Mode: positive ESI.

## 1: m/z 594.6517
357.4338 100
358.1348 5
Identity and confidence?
Best ion formula, uncertain: C40H84NO+. tR 4448 s.

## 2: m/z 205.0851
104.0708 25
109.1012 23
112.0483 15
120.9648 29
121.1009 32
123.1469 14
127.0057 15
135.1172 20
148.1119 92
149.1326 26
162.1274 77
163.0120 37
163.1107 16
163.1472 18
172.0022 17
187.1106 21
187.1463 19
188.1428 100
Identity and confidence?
Fragments with one fitting formula: 121.1009 C9H13+, 109.1012 C8H13+. tR 4448 s.

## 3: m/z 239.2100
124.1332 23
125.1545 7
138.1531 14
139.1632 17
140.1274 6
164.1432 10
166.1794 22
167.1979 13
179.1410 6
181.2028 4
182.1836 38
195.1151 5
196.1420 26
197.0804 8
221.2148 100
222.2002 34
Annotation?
The ion is C14H27N2O+. A better scan would help confirm this. Some main peaks are unassigned, so the spectrum may be mixed. tR 4451 s.

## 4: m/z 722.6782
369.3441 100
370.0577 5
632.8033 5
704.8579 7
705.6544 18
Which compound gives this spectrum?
Best ion formula, uncertain: C49H88NO2+. Some main peaks are unassigned, so the spectrum may be mixed. tR 4463 s.

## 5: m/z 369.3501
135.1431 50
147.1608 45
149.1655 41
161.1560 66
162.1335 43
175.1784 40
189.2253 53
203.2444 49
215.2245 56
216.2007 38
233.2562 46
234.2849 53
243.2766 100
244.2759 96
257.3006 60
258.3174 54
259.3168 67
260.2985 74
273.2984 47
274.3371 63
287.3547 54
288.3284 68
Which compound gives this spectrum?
The ion is C27H45+. A better scan would help confirm this. Some main peaks are unassigned, so the spectrum may be mixed. tR 4463 s.

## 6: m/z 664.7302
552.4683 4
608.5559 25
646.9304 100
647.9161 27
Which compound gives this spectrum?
Reads as inorganic or metal-containing ion. Estimated probability 0.80. tR 4466 s.

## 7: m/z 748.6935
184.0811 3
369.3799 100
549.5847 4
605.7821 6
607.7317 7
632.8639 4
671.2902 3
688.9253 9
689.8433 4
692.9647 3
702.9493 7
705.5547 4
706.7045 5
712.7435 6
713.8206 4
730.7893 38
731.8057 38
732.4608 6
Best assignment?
Best ion formula, uncertain: C51H90NO2+. Some main peaks are unassigned, so the spectrum may be mixed. tR 4468 s.

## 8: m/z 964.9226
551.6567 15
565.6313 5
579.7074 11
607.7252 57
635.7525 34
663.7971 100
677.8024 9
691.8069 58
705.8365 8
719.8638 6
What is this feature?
Best ion formula, uncertain: C61H122NO6+. tR 4472 s.

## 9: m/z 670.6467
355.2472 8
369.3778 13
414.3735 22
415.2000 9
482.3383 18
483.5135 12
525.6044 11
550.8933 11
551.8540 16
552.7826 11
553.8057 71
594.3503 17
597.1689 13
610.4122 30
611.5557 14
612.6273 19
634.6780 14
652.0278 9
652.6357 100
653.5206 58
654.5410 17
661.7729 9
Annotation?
Best ion formula, uncertain: C45H84NO2+. tR 4474 s.

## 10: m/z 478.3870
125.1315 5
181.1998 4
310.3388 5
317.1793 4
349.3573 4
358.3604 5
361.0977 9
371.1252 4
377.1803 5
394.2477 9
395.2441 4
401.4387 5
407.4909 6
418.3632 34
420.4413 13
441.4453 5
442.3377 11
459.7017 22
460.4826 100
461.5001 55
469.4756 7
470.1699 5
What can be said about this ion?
Best ion formula, uncertain: C29H52NO4+. Some main peaks are unassigned, so the spectrum may be mixed. tR 4479 s.

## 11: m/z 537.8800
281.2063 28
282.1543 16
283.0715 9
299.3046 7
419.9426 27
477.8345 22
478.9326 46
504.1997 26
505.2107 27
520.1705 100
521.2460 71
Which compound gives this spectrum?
Reads as inorganic or metal-containing ion. A better scan would help confirm this. Estimated probability 0.77. tR 4485 s.

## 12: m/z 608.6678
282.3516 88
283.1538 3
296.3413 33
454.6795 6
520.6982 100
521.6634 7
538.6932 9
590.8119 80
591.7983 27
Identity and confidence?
The ion is C41H86NO+. A better scan would help confirm this. tR 4491 s.

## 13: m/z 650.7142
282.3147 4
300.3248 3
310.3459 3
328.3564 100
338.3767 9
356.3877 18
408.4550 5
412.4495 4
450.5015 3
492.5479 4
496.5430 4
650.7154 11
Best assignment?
Best ion formula, uncertain: C44H92NO+. Estimated probability 0.68. tR 4495 s.

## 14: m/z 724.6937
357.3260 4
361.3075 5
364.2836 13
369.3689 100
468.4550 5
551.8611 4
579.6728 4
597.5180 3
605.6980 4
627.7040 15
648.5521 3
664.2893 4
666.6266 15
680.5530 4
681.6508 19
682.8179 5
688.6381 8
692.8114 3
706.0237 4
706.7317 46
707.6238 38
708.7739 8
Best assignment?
Best ion formula, uncertain: C49H90NO2+. A better scan would help confirm this. Some main peaks are unassigned, so the spectrum may be mixed. tR 4510 s.

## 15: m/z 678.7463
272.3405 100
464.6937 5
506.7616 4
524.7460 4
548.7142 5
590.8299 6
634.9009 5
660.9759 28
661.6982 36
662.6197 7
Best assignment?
Reads as inorganic or metal-containing ion. Estimated probability 0.65. tR 4513 s.

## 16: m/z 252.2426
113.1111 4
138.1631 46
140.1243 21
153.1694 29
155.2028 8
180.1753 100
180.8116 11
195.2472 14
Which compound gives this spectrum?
The ion is C15H30N3+. A better scan would help confirm this. Some main peaks are unassigned, so the spectrum may be mixed. tR 4515 s.

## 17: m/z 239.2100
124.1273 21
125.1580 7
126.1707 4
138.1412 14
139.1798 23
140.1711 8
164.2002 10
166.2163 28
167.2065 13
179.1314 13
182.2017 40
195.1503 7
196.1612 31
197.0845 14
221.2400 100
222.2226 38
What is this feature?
The ion is C14H27N2O+. A better scan would help confirm this. Some main peaks are unassigned, so the spectrum may be mixed. tR 4520 s.

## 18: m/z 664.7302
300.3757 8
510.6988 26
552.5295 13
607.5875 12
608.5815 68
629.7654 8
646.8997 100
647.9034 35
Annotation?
Reads as inorganic or metal-containing ion. Estimated probability 0.80. tR 4529 s.

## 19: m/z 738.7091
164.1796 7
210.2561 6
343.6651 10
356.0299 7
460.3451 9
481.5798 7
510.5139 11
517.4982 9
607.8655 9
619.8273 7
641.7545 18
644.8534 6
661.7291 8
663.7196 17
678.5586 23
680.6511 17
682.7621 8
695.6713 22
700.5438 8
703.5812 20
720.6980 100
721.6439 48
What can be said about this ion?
Best ion formula, uncertain: C50H92NO2+. tR 4544 s.

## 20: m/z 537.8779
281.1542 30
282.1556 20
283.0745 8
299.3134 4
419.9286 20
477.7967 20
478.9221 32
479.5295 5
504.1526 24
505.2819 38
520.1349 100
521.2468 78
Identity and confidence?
Reads as inorganic or metal-containing ion. A better scan would help confirm this. Estimated probability 0.78. tR 4551 s.

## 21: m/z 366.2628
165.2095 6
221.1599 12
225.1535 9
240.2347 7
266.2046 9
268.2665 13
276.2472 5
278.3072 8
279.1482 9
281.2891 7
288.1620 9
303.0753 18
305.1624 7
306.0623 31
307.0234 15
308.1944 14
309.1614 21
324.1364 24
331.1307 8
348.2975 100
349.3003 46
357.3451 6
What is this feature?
Best ion formula, uncertain: C21H36NO4+. Some main peaks are unassigned, so the spectrum may be mixed. tR 4552 s.

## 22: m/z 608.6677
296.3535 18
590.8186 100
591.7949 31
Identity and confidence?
Reads as inorganic or metal-containing ion. A better scan would help confirm this. Estimated probability 0.78. tR 4555 s.

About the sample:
Source: Homo sapiens
Acquired on: LTQ Orbitrap Velos
This injection: time: 0 h; material: primary human airway epithelial cells; treatment: icMERS-CoV infection; method: lipidomics, positive mode, LTQ Orbitrap Velos, HSS T3 column; extract: MPLEx chloroform/methanol, organic phase
Dataset: Primary human airway epithelial cells lipidome response to an icMERS coronavirus
